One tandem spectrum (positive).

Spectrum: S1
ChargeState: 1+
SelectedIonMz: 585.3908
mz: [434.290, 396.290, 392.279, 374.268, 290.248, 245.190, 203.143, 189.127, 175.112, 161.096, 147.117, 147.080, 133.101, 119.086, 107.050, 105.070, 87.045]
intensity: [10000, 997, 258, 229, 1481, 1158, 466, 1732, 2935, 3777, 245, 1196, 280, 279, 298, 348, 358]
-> Formula candidates: C34H53N2O6+ 0.15. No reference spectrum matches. tR 6.0 min.

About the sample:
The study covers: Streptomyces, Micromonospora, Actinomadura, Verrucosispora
Acquired on: Q Exactive
Study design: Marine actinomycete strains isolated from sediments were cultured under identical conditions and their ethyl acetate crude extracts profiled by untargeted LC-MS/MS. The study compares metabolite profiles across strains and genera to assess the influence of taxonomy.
Sample metadata: medium: medium A1; time: 7 days; strain: PTE-003; extract: ethyl acetate; material: bacterial culture crude extract; method: Q Exactive, C18, positive mode
Study: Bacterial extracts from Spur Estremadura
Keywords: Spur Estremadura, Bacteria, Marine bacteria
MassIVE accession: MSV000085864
